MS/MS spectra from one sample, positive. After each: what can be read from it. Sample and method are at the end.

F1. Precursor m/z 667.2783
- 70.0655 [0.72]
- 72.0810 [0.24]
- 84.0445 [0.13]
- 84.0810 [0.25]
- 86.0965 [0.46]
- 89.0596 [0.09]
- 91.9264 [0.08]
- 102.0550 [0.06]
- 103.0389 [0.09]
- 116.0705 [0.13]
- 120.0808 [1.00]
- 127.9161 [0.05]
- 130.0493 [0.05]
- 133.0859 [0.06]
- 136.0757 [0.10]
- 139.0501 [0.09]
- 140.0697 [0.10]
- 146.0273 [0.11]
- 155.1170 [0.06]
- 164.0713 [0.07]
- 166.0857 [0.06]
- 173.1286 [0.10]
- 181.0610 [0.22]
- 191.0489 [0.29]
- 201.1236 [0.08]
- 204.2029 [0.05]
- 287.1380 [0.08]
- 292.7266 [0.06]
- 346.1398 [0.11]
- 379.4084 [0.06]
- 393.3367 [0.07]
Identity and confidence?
By mass alone: 139.0501 C6H7N2O2+, 130.0493 C5H8NO3+, 120.0808 C8H10N+, 116.0705 C5H10NO2+, 103.0389 C4H7O3+, 102.0550 C4H8NO2+, 89.0596 C4H9O2+, 86.0965 C5H12N+, 84.0810 C5H10N+, 84.0445 C4H6NO+, 72.0810 C4H10N+, 70.0655 C4H8N+. Commonly read as 120.0808 (phenylalanine immonium), 86.0965 (leucine or isoleucine immonium), 84.0810 (lysine or pipecolate immonium), though other structures fit. Eluted at 2.6 min.

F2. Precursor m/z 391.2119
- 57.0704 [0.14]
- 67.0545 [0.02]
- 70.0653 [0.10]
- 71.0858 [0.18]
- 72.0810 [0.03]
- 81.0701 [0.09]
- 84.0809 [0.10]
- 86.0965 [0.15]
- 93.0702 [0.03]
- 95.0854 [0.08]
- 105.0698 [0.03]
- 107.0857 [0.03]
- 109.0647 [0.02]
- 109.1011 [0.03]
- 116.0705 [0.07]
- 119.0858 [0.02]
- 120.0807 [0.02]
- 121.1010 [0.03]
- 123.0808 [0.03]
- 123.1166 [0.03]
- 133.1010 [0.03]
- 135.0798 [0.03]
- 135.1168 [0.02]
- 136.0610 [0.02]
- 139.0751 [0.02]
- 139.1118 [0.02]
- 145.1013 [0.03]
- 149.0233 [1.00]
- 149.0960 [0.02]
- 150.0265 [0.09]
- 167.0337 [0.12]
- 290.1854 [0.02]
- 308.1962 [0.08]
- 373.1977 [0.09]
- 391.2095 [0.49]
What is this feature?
By mass alone: 116.0705 C5H10NO2+, 95.0854 C7H11+, 86.0965 C5H12N+, 84.0809 C5H10N+, 81.0701 C6H9+, 71.0858 C5H11+, 70.0653 C4H8N+, 57.0704 C4H9+. Eluted at 2.7 min.

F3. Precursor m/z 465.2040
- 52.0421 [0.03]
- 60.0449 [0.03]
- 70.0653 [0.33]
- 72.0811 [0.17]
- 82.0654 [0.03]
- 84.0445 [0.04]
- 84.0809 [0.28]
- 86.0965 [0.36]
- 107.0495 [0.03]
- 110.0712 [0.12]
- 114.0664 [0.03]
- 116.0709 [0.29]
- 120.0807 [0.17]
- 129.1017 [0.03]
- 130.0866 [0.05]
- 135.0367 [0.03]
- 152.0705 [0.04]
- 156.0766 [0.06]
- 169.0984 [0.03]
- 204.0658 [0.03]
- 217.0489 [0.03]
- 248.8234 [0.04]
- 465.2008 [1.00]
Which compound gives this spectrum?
By mass alone: 130.0866 C6H12NO2+, 120.0807 C8H10N+, 116.0709 C5H10NO2+, 107.0495 C7H7O+, 86.0965 C5H12N+, 84.0809 C5H10N+, 84.0445 C4H6NO+, 82.0654 C5H8N+, 72.0811 C4H10N+, 70.0653 C4H8N+, 60.0449 C2H6NO+. Commonly read as 120.0807 (phenylalanine immonium), 86.0965 (leucine or isoleucine immonium), 84.0809 (lysine or pipecolate immonium), though other structures fit. Eluted at 2.5 min.

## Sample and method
Organism or sample type: Mus musculus
Instrument: Q Exactive
Study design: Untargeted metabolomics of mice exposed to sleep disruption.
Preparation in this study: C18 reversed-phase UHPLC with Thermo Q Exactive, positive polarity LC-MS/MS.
Treatment: sleep disruption (group not specified)
Strain: C57BL/6N
Method: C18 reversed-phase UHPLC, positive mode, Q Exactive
Study: ONR MouseStudy
Keywords: Sleep disruption
